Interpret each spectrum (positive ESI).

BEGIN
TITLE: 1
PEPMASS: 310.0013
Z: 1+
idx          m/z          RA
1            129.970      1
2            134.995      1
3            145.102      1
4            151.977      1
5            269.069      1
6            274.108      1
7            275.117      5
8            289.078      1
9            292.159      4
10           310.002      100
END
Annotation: Ion formula C10H10ClN3NaO3S+; adduct and structure open. This ion alone may not settle the call. Retention time: 8.1 min.

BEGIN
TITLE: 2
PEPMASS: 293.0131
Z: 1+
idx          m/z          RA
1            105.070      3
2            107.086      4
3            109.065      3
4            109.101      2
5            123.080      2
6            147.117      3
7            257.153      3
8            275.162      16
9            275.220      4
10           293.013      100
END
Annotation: Ion formula C9H10N4NaO2S2+; adduct and structure open. This ion alone may not settle the call. Retention time: 7.7 min.

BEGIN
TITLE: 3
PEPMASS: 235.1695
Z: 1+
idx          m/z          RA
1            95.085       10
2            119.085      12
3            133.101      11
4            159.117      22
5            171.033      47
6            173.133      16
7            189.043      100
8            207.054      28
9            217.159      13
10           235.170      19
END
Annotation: Ion formula C15H23O2+; adduct and structure open. Much of the strong signal is not assigned to this ion. Retention time: 8.4 min.

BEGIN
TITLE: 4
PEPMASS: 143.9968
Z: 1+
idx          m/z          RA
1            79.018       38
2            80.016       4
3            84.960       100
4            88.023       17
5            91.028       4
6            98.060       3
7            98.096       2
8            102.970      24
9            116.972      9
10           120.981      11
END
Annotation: Probably not a sample metabolite as such: calcium adduct ion, CaC3H6NO3+. (p = 0.58). Retention time: 7.8 min.

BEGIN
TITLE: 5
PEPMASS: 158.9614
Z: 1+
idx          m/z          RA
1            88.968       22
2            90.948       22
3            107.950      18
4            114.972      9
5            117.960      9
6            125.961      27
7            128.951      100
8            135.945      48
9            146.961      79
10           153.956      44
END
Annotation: Likely inorganic or metal-containing ion. (p = 0.80). Retention time: 8.6 min.

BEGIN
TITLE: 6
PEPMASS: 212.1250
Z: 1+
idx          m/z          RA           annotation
1            88.953       4
2            93.070       2
3            98.060       5            C5H8NO+
4            110.060      6            C6H8NO+
5            166.122      9
6            176.107      6
7            194.115      100          C9H17NNaO2+ loss of H2O
8            212.126      47           C9H19NNaO3+ (precursor)
END
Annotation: Ion formula probably C9H19NNaO3+. (p = 0.73). Retention time: 7.5 min.

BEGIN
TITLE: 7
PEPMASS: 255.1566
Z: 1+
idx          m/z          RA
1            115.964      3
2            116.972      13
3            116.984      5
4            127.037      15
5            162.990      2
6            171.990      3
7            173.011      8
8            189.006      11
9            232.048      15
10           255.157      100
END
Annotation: Ion formula C12H24NaO4+; adduct and structure open. This ion alone may not settle the call. Retention time: 8.8 min.

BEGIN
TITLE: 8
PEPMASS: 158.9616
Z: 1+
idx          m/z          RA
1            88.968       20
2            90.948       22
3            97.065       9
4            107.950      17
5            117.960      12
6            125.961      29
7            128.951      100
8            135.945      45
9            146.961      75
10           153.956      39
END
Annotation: Likely inorganic or metal-containing ion. (p = 0.80). Retention time: 9.3 min.

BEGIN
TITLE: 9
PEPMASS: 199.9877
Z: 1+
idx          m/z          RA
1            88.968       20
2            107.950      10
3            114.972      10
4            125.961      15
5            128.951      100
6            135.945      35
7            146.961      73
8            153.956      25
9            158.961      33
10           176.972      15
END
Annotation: Likely inorganic or metal-containing ion. (p = 0.80). Retention time: 7.9 min.

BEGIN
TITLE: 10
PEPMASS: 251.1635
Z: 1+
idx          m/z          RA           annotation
1            91.054       16           C7H7+
2            95.086       11           C7H11+
3            98.096       26
4            107.086      16           C8H11+
5            123.080      11           C8H11O+
6            147.117      15           C11H15+
7            191.143      18           C13H19O+ loss of C2H4O2
8            205.159      12           C14H21O+ loss of CH2O2
9            233.153      31           C15H21O2+ loss of H2O
10           251.163      100          C15H23O3+ (precursor)
END
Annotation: C15H23O3+; most likely C15H22O3 as [M+H]+. No structure assigned. (p = 0.86). Retention time: 9.3 min.

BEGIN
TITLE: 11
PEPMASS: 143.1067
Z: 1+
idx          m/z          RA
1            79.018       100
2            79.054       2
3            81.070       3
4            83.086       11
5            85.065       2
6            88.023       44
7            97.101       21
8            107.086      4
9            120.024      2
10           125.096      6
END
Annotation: C8H15O2+; most likely C8H14O2 as [M+H]+. No structure assigned. Much of the strong signal is not assigned to this ion. Retention time: 7.5 min.

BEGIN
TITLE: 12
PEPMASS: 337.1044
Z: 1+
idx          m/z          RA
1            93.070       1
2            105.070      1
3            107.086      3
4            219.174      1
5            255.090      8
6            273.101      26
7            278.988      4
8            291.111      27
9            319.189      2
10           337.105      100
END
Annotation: Ion formula probably C18H18NaO5+. This ion alone may not settle the call. Retention time: 9.1 min.

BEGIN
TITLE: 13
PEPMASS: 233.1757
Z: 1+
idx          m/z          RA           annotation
1            81.070       5            C6H9+
2            83.086       9            C6H11+
3            89.060       5            C4H9O2+
4            97.101       25           C7H13+
5            107.060      28
6            109.101      100          C8H13+
7            127.112      99           C8H15O+
8            159.092      16
9            215.157      8
10           216.097      6
END
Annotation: C12H25O4+; most likely C12H24O4 as [M+H]+. No structure assigned. (p = 0.86). Retention time: 8.9 min.

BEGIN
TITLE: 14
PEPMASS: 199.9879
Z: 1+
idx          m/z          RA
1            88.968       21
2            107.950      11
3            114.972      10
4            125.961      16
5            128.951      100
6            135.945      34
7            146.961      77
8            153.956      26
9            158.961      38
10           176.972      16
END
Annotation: Likely inorganic or metal-containing ion. (p = 0.80). Retention time: 7.6 min.

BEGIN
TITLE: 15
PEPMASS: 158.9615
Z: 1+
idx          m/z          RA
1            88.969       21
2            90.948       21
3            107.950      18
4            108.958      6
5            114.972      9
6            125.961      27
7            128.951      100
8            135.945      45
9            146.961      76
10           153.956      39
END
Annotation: Likely inorganic or metal-containing ion. (p = 0.80). Retention time: 7.8 min.

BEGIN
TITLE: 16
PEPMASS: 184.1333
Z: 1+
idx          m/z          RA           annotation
1            107.086      6            C8H11+ loss of C2H7NO2
2            121.101      5            C9H13+ loss of CH5NO2
3            124.076      12           C7H10NO+ loss of C3H8O
4            138.128      5            C9H16N+ loss of CH2O2
5            139.112      5            C9H15O+ loss of CH3NO
6            139.131      8
7            149.096      5            C10H13O+ loss of H2O + NH3
8            166.122      11           C10H16NO+ loss of H2O
9            167.107      6            C10H15O2+ loss of NH3
10           184.133      100          C10H18NO2+ (precursor)
END
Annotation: C10H18NO2+; most likely C10H17NO2 as [M+H]+. No structure assigned. (p = 0.84). Retention time: 8.2 min.

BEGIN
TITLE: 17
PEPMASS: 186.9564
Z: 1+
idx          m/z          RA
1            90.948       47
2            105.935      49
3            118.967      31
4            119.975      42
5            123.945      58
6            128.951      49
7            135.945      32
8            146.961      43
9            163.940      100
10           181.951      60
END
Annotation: Likely inorganic or metal-containing ion. (p = 0.80). Retention time: 8.2 min.

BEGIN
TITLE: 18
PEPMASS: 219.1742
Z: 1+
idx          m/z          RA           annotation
1            105.070      14           C8H9+
2            119.086      8            C9H11+
3            145.101      10           C11H13+ loss of C4H10O
4            147.117      13           C11H15+ loss of C4H8O
5            159.117      16           C12H15+ loss of C3H8O
6            161.132      18           C12H17+ loss of C3H6O
7            201.164      8            C15H21+ loss of H2O
8            202.081      41
9            203.143      13           C14H19O+ loss of CH4
10           219.174      100          C15H23O+ (precursor)
END
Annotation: Ion formula C15H23O+; adduct and structure open. (p = 1.00). Retention time: 8.7 min.

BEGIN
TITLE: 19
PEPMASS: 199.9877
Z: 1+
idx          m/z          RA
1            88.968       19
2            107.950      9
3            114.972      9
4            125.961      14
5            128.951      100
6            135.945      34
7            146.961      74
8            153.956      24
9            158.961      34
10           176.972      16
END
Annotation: Likely inorganic or metal-containing ion. (p = 0.80). Retention time: 7.4 min.

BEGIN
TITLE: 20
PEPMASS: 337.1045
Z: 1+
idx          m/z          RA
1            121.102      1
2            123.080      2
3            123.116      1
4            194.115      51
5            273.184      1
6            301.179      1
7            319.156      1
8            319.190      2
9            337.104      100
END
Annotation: Ion formula probably C18H18NaO5+. This ion alone may not settle the call. Retention time: 9.2 min.

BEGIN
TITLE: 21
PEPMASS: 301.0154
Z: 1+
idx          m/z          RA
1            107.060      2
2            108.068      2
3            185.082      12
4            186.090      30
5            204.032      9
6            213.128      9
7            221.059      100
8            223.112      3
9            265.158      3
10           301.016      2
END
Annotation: Precursor loses SO3 to 221.059. Ranked ion formulas (unconfirmed): C10H10ClN4O3S+ (score 0.26, explains 69%). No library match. Retention time: 9.5 min.

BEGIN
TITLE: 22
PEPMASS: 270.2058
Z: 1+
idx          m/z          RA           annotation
1            99.044       100          C5H7O2+
2            107.085      3
3            131.086      7            C10H11+
4            133.101      3
5            147.117      4            C11H15+
6            149.096      33
7            151.075      5
8            171.117      5            C13H15+ loss of C2H13NO3
9            189.127      10           C13H17O+ loss of C2H11NO2
10           207.138      22           C13H19O2+ loss of C2H9NO
END
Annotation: Ion formula probably C15H28NO3+. (p = 0.60). Retention time: 8.3 min.

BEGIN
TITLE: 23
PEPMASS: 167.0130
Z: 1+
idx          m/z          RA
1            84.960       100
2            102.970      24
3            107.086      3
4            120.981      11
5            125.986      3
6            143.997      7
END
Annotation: Likely inorganic or metal-containing ion. (p = 0.80). Retention time: 7.5 min.

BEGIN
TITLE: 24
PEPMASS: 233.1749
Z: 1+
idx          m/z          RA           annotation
1            81.070       7            C6H9+
2            83.086       8            C6H11+
3            97.101       14           C7H13+
4            98.024       22
5            100.076      22
6            109.101      100          C8H13+
7            127.112      16           C8H15O+
8            140.071      23
9            174.055      6
10           216.097      24
END
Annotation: Ion formula probably C12H25O4+. This ion alone may not settle the call. (p = 0.82). Retention time: 9.2 min.

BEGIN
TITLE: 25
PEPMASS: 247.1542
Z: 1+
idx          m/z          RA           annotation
1            113.060      100          C6H9O2+
2            124.087      4
3            131.070      28           C6H11O3+
4            147.117      2
5            189.112      4            C9H17O4+ loss of C3H6O
6            229.086      7
END
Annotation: C12H23O5+; most likely C12H22O5 as [M+H]+. No structure assigned. (p = 0.77). Retention time: 8.3 min.

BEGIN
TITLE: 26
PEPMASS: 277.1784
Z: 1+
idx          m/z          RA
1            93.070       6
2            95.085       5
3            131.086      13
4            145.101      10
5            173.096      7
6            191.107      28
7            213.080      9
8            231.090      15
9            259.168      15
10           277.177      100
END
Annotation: Precursor loses H2O to 259.168. Small ions: 145.101 C11H13+, 131.086 C10H11+, 95.085 C7H11+, 93.070 C7H9+. No confident formula. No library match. Retention time: 8.7 min.

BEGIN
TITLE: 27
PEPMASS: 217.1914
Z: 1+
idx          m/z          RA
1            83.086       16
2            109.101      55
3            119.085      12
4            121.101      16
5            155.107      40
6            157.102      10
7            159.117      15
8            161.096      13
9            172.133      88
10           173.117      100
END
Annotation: The ion at 109.101 would be the monomer if this is a proton-bound dimer. Precursor loses C2H7N to 172.133. Small ions: 109.101 C8H13+, 83.086 C6H11+. No confident formula. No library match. Retention time: 7.5 min.

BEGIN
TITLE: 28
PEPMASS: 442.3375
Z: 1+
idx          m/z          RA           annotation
1            99.080       5            C6H11O+
2            101.096      4            C6H13O+
3            115.075      13           C6H11O2+
4            117.091      100          C6H13O2+
5            175.133      38           C9H19O3+
6            233.175      15           C12H25O4+
7            251.185      5            C12H27O5+
8            286.132      14
9            304.143      2
10           425.309      13           C21H45O8+ loss of NH3
END
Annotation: Likely PPG (7), CC(O)COC(C)COC(C)COC(C)COC(C)COC(C)COC(C)CO (C21H44O8, [M+NH4]+). Class: Organooxygen compounds. (p = 0.76). Retention time: 8.7 min.
Structure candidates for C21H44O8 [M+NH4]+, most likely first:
76% PPG (7), CC(O)COC(C)COC(C)COC(C)COC(C)COC(C)COC(C)CO
4% CC(O)COCC(C)OCC(C)OCC(C)OCC(C)OCC(C)OCC(C)O
20% not listed

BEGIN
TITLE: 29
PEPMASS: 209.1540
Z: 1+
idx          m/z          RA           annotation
1            81.070       14           C6H9+
2            95.086       14           C7H11+
3            107.086      14           C8H11+
4            125.096      100          C8H13O+ loss of C5H8O
5            149.042      11
6            163.058      18
7            163.148      12           C12H19+ loss of CH2O2
8            173.133      12           C13H17+ loss of 2 H2O
9            191.143      10           C13H19O+ loss of H2O
10           209.153      20           C13H21O2+ (precursor)
END
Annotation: C13H21O2+; most likely C13H20O2 as [M+H]+. No structure assigned. (p = 0.77). Retention time: 9.2 min.

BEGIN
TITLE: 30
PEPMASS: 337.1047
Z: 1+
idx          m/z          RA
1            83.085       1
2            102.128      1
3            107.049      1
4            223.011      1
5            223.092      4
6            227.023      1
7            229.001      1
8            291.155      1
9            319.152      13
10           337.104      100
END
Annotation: Small ions: 107.049 C7H7O+, 102.128 C6H16N+, 83.085 C6H11+. No confident formula. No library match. Retention time: 7.6 min.

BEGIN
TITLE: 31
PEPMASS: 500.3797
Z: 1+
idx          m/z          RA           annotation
1            99.080       5            C6H11O+
2            101.096      3
3            115.075      15           C6H11O2+
4            117.091      100          C6H13O2+
5            175.133      46           C9H19O3+
6            233.176      20           C12H25O4+
7            291.214      3
8            447.349      7
9            448.351      3
10           483.354      4            C24H51O9+ loss of NH3
END
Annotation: Likely PPG (8), CC(O)COC(C)COC(C)COC(C)COC(C)COC(C)COC(C)COC(C)CO (C24H50O9, [M+NH4]+). Class: Organooxygen compounds. (p = 0.77). Retention time: 9.1 min.
Structure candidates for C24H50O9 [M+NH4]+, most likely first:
77% PPG (8), CC(O)COC(C)COC(C)COC(C)COC(C)COC(C)COC(C)COC(C)CO
5% OCCCOCCCOCCCOCCCOCCCOCCCOCCCOCCCO
4% CC(O)COC(C)COC(C)COC(C)COCC(C)OCC(C)OCC(C)OCC(C)O
14% not listed

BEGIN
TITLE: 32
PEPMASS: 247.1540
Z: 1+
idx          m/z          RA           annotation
1            113.060      100          C6H9O2+
2            117.091      3
3            124.087      2
4            131.070      21           C6H11O3+
5            187.148      3
6            189.112      2
7            205.158      3
END
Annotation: C12H23O5+; most likely C12H22O5 as [M+H]+. No structure assigned. (p = 0.76). Retention time: 8.4 min.

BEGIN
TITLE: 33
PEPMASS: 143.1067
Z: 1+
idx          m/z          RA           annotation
1            79.018       44
2            79.054       10           C6H7+ loss of C2H8O2
3            81.070       15           C6H9+ loss of C2H6O2
4            83.049       4
5            83.086       56           C6H11+ loss of C2H4O2
6            88.023       18
7            97.101       100          C7H13+ loss of CH2O2
8            107.086      17           C8H11+ loss of 2 H2O
9            125.096      37           C8H13O+ loss of H2O
10           143.107      3            C8H15O2+ (precursor)
END
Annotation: C8H15O2+; most likely C8H14O2 as [M+H]+. No structure assigned. (p = 0.88). Retention time: 7.7 min.
Structure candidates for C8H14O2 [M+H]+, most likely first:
4% octane-2,7-dione, CC(=O)CCCCC(C)=O
4% 3-methylheptane-2,6-dione, CC(=O)CCC(C)C(C)=O
3% 2-methyl-6-oxoheptanal, CC(=O)CCCC(C)C=O
89% not listed

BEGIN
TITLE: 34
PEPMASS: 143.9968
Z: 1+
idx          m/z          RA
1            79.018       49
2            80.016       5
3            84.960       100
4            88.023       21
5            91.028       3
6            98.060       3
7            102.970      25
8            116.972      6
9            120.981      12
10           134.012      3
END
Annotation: Probably not a sample metabolite as such: calcium adduct ion, CaC3H6NO3+. (p = 0.58). Retention time: 8.9 min.
